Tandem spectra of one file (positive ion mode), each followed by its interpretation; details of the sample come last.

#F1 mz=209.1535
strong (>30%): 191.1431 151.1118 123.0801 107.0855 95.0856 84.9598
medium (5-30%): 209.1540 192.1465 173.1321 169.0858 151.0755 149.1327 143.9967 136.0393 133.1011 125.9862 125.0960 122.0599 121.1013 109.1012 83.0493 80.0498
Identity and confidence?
C13H21O2+; most likely C13H20O2 as [M+H]+. No structure assigned. Eluted at 2.6 min.
Peak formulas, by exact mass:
83.0493 C5H7O+
95.0856 C7H11+
107.0855 C8H11+
109.1012 C8H13+
121.1013 C9H13+
123.0801 C8H11O+
125.0960 C8H13O+
133.1011 C10H13+
149.1327 C11H17+
151.0755 C9H11O2+
151.1118 C10H15O+
173.1321 C13H17+
191.1431 C13H19O+
209.1540 C13H21O2+ precursor
Structure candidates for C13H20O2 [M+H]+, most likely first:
CC(=O)C=CC12OC1(C)CCCC2(C)C (10%)
3,3,5-trimethyl-4-[(E)-3-oxobut-1-enyl]cyclohexan-1-one, CC(=O)C=CC1C(C)CC(=O)CC1(C)C (6%)
not listed (84%)

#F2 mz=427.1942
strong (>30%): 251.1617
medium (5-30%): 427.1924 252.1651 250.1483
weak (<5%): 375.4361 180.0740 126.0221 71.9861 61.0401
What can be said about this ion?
Best ion formula, uncertain: C19H32NaO9+. Another ion of the same compound would help confirm this. Eluted at 2.6 min.
Peak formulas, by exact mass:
251.1617 C13H24NaO3+
427.1924 C19H32NaO9+ precursor

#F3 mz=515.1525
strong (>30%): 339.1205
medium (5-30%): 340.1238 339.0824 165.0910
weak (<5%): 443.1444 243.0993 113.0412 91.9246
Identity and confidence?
Best ion formula, uncertain: C24H28NaO11+. Eluted at 2.5 min.
Peak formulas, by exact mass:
165.0910 C10H13O2+
243.0993 C13H16NaO3+
339.0824 C17H16NaO6+
339.1205 C18H20NaO5+

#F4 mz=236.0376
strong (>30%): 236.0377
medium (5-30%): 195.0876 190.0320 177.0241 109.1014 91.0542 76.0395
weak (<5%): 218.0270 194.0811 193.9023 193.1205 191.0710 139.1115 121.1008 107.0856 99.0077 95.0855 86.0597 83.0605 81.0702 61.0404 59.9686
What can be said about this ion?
Best ion formula, uncertain: C11H10NO3S+. This scan alone may not settle the call. Eluted at 2.6 min.

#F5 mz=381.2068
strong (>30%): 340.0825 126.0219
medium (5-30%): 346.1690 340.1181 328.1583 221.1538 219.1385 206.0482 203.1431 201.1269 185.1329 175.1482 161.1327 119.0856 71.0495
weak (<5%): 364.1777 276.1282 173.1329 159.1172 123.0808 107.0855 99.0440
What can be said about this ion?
Best ion formula, uncertain: C16H33N2O6S+. Another ion of the same compound would help confirm this. Eluted at 2.5 min.
Peak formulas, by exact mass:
71.0495 C4H7O+
107.0855 C8H11+
119.0856 C9H11+
123.0808 C8H11O+
126.0219 C2H8NO3S+
159.1172 C12H15+
161.1327 C12H17+
173.1329 C13H17+
175.1482 C13H19+
185.1329 C14H17+
201.1269 C14H17O+
203.1431 C14H19O+
206.0482 C7H12NO4S+
219.1385 C14H19O2+
221.1538 C14H21O2+
328.1583 C16H26NO4S+
346.1690 C16H28NO5S+
364.1777 C16H30NO6S+

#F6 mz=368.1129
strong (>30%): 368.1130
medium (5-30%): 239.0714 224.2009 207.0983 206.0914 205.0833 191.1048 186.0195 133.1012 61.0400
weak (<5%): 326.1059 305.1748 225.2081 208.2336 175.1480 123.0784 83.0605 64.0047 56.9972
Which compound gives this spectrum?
C15H23NNaO6S+; most likely C15H23NO6S as [M+Na]+. No structure assigned. Likely class: Carboxylic acids and derivatives. Another ion of the same compound would help confirm this. Eluted at 2.5 min.
Peak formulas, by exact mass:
56.9972 C2HO2+
123.0784 C6H12NaO+
133.1012 C10H13+
175.1480 C13H19+
186.0195 C5H9NNaO3S+
191.1048 C10H16NaO2+
205.0833 C10H14NaO3+
207.0983 C10H16NaO3+
239.0714 C10H16NaO3S+
326.1059 C15H20NO5S+
368.1130 C15H23NNaO6S+ precursor

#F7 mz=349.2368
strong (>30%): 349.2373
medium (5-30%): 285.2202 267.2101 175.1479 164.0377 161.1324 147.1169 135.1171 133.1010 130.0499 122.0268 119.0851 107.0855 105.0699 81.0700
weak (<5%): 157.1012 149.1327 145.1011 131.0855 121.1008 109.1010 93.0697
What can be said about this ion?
Likely Alfadolone, CC12CC(=O)C3C(CCC4CC(O)CCC43C)C1CCC2C(=O)CO (C21H32O4, [M+H]+). Eluted at 2.7 min.
Peak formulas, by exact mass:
81.0700 C6H9+
93.0697 C7H9+
105.0699 C8H9+
107.0855 C8H11+
109.1010 C8H13+
119.0851 C9H11+
121.1008 C9H13+
131.0855 C10H11+
133.1010 C10H13+
135.1171 C10H15+
145.1011 C11H13+
147.1169 C11H15+
149.1327 C11H17+
157.1012 C12H13+
161.1324 C12H17+
175.1479 C13H19+
267.2101 C20H27+
285.2202 C20H29O+
349.2373 C21H33O4+ precursor
Structure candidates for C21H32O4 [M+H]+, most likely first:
Alfadolone, CC12CC(=O)C3C(CCC4CC(O)CCC43C)C1CCC2C(=O)CO (74%)
not listed (26%)

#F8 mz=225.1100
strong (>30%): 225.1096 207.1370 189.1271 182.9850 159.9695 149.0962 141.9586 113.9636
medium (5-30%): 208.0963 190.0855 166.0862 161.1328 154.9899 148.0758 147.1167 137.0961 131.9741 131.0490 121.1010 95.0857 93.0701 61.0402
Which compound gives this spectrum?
Fragments with one fitting formula: 147.1167 C11H15+, 121.1010 C9H13+, 95.0857 C7H11+. No confident formula. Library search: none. Eluted at 2.5 min.

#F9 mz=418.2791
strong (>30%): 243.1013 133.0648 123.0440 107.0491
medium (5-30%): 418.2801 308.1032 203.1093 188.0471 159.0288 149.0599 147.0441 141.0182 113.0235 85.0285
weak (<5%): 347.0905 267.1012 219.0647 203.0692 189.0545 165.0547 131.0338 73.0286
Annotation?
Best ion formula, uncertain: C21H40NO7+. This scan alone may not settle the call. Eluted at 2.7 min.
Peak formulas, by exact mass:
85.0285 C4H5O2+
107.0491 C7H7O+
113.0235 C5H5O3+
123.0440 C7H7O2+
131.0338 C5H7O4+
133.0648 C9H9O+
141.0182 C6H5O4+
147.0441 C9H7O2+
149.0599 C9H9O2+
159.0288 C6H7O5+
165.0547 C9H9O3+
219.0647 C12H11O4+
418.2801 C21H40NO7+ precursor

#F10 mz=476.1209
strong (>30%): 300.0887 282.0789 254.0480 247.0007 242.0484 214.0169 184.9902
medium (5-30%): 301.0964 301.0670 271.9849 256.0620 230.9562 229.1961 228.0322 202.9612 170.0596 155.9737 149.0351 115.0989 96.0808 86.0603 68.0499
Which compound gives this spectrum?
Precursor loses C6H8O6 to 300.0887. Fragments with one fitting formula: 96.0808 C6H10N+, 86.0603 C4H8NO+, 68.0499 C4H6N+. No confident formula. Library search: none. Eluted at 2.6 min.

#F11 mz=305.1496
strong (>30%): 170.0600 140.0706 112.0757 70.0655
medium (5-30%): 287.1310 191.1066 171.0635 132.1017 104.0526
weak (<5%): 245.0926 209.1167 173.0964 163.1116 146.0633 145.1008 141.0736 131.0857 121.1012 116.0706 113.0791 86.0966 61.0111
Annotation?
Best ion formula, uncertain: C16H21N2O4+. Another ion of the same compound would help confirm this. Eluted at 2.6 min.
Peak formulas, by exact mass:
70.0655 C4H8N+
112.0757 C6H10NO+
132.1017 C6H14NO2+
140.0706 C7H10NO2+
163.1116 C11H15O+
170.0600 C11H8NO+
191.1066 C12H15O2+

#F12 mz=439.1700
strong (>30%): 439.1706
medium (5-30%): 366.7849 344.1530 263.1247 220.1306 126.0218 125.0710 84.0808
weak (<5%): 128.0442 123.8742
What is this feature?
Fragments with one fitting formula: 125.0710 C6H9N2O+, 84.0808 C5H10N+. No confident formula. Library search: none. Eluted at 2.5 min.

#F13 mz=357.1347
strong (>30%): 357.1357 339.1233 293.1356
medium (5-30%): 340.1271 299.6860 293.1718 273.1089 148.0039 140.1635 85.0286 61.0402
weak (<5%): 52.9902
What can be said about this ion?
Precursor loses H2O to 339.1233. Fragments with one fitting formula: 85.0286 C4H5O2+. No confident formula. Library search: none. Eluted at 2.5 min.

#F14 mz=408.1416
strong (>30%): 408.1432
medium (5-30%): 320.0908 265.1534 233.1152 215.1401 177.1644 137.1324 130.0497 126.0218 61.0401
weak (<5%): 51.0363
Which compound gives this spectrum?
Fragments with one fitting formula: 137.1324 C10H17+, 130.0497 C5H8NO3+. No confident formula. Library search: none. Eluted at 2.6 min.

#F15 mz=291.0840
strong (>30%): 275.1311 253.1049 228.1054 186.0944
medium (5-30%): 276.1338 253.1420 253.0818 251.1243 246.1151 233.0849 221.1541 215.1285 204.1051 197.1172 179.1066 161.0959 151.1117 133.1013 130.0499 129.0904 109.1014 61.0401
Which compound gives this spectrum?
Fragments with one fitting formula: 151.1117 C10H15O+, 133.1013 C10H13+, 130.0499 C5H8NO3+, 109.1014 C8H13+. No confident formula. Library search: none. Eluted at 2.5 min.

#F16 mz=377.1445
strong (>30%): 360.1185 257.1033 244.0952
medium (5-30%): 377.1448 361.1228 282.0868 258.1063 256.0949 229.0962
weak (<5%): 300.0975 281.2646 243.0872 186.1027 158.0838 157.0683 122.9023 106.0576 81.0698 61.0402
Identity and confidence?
Likely Riboflavin, Cc1cc2nc3c(=O)[nH]c(=O)nc-3n(CC(O)C(O)C(O)CO)c2cc1C (C17H20N4O6, [M+H]+). Likely class: Pteridines and derivatives. Eluted at 2.5 min.
Peak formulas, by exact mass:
229.0962 C13H13N2O2+
257.1033 C13H13N4O2+ (*Cn1c2nc(=O)[nH]c(=O)c-2nc2cc(C)c(C)cc21)
282.0868 C15H12N3O3+
360.1185 C17H18N3O6+
377.1448 C17H21N4O6+ precursor
Structure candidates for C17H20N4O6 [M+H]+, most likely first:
Riboflavin, Cc1cc2nc3c(=O)[nH]c(=O)nc-3n(CC(O)C(O)C(O)CO)c2cc1C (78%)
not listed (22%)

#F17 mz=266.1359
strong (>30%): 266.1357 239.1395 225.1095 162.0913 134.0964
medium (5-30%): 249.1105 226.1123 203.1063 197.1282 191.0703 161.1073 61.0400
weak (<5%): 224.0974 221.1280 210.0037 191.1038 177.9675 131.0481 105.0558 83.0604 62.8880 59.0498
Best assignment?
Best ion formula, uncertain: C12H21NNaO4+. Likely class: Carboxylic acids and derivatives. Eluted at 2.5 min.
Peak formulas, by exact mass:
134.0964 C9H12N+
162.0913 C10H12NO+
225.1095 C10H18NaO4+
249.1105 C12H18NaO4+
266.1357 C12H21NNaO4+ precursor

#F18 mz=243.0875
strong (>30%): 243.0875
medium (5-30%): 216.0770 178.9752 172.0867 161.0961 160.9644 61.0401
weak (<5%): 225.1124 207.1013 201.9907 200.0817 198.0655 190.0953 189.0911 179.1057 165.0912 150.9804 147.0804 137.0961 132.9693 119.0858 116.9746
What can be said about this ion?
Tentatively lumichrome, Cc1cc2nc3[nH]c(=O)[nH]c(=O)c3nc2cc1C (C12H10N4O2, [M+H]+). Eluted at 2.7 min.

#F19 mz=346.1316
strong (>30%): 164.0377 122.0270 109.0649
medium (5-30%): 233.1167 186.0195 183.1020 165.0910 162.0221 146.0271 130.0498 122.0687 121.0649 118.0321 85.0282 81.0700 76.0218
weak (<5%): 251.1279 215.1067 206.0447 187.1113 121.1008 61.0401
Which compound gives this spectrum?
C15H24NO6S+; most likely C15H23NO6S as [M+H]+. No structure assigned. Eluted at 2.5 min.
Peak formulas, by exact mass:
76.0218 C2H6NS+
81.0700 C6H9+
85.0282 C4H5O2+
109.0649 C7H9O+
118.0321 C4H8NOS+
121.0649 C8H9O+
122.0270 C3H8NO2S+
130.0498 C5H8NO3+
146.0271 C5H8NO2S+
162.0221 C5H8NO3S+
164.0377 C5H10NO3S+
165.0910 C10H13O2+
183.1020 C10H15O3+
187.1113 C13H15O+
233.1167 C14H17O3+
251.1279 C14H19O4+

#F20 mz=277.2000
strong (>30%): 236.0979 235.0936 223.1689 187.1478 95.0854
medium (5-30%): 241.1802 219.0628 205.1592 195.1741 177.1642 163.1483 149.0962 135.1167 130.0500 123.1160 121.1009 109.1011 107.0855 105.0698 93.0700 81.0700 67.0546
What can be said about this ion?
Precursor loses 3 H2O to 223.1689. Fragments with one fitting formula: 163.1483 C12H19+, 135.1167 C10H15+, 121.1009 C9H13+, 109.1011 C8H13+, 107.0855 C8H11+, 105.0698 C8H9+, 95.0854 C7H11+, 93.0700 C7H9+, 81.0700 C6H9+, 67.0546 C5H7+. No confident formula. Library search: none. Eluted at 2.7 min.

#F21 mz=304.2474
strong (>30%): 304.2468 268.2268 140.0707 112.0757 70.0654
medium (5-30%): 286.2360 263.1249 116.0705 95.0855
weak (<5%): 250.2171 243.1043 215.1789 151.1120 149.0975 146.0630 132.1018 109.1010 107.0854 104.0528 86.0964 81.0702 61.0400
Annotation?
C16H34NO4+; most likely C16H33NO4 as [M+H]+. No structure assigned. This scan alone may not settle the call. Eluted at 2.6 min.
Peak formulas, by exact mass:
70.0654 C4H8N+
95.0855 C7H11+
109.1010 C8H13+
112.0757 C6H10NO+
116.0705 C5H10NO2+
140.0707 C7H10NO2+
268.2268 C16H30NO2+
304.2468 C16H34NO4+ precursor

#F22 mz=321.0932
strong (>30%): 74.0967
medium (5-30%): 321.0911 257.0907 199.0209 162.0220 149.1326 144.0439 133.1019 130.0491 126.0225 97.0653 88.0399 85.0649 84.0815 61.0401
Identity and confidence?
Best ion formula, uncertain: C14H18NaO7+. Another ion of the same compound would help confirm this. Some main peaks are unassigned, so the spectrum may be mixed. Eluted at 2.6 min.

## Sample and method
Sample origin: Rattus norvegicus
Acquired on: Q Exactive
Study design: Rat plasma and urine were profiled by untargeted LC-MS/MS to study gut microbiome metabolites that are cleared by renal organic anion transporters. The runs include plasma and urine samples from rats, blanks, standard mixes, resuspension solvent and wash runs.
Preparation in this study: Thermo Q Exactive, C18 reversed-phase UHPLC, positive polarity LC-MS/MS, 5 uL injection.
Run details: method: C18 RP-UHPLC, Q Exactive, positive mode; material: urine
Repository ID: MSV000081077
